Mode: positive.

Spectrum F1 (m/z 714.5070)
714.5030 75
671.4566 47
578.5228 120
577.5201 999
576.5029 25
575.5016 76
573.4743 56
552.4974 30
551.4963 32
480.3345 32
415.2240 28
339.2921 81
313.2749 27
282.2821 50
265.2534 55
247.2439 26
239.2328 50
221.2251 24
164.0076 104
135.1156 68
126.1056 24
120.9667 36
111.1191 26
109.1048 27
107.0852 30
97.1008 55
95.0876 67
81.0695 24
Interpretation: Likely the lipid PE 32:0 (C37H74NO8P, [M+Na]+). This ion alone may not settle the call. tR 13.2 min.

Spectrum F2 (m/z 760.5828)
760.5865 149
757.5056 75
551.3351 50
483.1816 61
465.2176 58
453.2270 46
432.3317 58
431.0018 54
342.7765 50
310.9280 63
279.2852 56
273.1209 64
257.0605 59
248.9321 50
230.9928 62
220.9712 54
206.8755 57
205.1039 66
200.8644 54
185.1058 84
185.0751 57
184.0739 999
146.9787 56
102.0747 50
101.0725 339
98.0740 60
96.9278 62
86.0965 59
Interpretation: Likely the lipid PC 34:1 (C42H82NO8P, [M+H]+). tR 11.8 min.

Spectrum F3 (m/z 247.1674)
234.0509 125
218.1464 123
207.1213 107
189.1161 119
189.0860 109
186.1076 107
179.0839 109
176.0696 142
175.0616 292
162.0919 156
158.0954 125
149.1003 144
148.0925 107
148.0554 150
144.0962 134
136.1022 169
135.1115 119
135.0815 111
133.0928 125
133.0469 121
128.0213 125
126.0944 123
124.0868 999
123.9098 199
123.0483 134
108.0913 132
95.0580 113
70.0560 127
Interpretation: Ion formula probably C16H23O2+. This spectrum alone may not be enough to confirm it. Some main peaks are unassigned, so the spectrum may be mixed. tR 11.1 min.

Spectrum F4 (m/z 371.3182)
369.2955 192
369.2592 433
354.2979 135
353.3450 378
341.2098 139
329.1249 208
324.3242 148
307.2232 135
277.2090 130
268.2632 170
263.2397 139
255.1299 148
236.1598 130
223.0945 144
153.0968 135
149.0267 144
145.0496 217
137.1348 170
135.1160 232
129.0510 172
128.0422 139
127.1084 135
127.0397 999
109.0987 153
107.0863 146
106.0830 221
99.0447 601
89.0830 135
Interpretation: Low-mass fragments fit 107.0863 C8H11+, 99.0447 C5H7O2+. Formula: undetermined. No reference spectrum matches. tR 10.1 min.

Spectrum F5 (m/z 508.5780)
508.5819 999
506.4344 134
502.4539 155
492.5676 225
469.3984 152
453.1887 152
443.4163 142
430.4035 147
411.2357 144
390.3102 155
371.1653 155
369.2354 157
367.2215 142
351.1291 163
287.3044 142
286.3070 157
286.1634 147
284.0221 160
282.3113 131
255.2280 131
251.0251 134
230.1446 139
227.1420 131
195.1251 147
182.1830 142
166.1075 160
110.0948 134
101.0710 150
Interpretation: Ion formula probably C35H74N+. This scan alone may not settle the call. Some main peaks are unassigned, so the spectrum may be mixed. tR 13.1 min.

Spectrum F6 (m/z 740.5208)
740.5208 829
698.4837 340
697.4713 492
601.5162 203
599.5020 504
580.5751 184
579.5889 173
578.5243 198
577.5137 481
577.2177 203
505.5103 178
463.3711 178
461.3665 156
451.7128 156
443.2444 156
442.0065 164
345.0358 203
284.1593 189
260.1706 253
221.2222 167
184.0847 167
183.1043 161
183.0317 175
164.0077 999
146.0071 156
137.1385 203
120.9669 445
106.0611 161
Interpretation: Neutral losses: C2H8NO4P to 599.5020. Likely formula C39H76NO8P ([M+Na]+, ion C39H76NNaO8P+). tR 12.7 min.

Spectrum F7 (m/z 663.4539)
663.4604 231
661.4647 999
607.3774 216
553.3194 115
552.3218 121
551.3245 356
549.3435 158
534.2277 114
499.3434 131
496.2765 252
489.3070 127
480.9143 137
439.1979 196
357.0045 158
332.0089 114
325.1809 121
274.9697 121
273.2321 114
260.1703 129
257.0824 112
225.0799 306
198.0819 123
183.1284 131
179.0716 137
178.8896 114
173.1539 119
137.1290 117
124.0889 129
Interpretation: The ion is C42H64O4P+. This scan alone may not settle the call. Some main peaks are unassigned, so the spectrum may be mixed. tR 12.0 min.

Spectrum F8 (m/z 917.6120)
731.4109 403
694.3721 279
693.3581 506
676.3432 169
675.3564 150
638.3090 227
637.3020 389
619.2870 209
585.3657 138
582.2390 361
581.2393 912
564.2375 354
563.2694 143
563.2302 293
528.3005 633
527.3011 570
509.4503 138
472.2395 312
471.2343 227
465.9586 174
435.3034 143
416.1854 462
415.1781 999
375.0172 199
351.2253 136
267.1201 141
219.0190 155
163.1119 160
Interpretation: Assigned ions: 693.3581 C40H53O10+, 581.2393 C32H37O10+, 527.3011 C31H43O7+. Ion formula probably C56H85O10+. tR 10.4 min.

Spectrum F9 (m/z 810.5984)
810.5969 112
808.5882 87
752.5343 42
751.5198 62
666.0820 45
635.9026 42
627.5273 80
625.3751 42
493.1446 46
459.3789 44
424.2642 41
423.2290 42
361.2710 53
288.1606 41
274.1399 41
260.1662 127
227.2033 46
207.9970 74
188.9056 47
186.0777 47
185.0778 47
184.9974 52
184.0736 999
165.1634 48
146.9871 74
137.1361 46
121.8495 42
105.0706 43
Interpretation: Fragment formulas: 459.3789 C30H51O3+, 361.2710 C23H37O3+, 274.1399 C9H25NO6P+, 184.0736 C5H15NO4P+, 165.1634 C12H21+, 105.0706 C8H9+. Likely the lipid PC 38:4 (C46H84NO8P, [M+H]+). tR 10.1 min.

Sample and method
Organism: Pseudomonas aeruginosa
Instrument: maXis
Study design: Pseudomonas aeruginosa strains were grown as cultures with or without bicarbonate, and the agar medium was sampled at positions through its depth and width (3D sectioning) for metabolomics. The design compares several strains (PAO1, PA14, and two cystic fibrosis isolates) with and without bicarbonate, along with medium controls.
Strain: PACF08
Treatment: bicarbonate
Study: Bicarbonate and Pseudomonas 3D
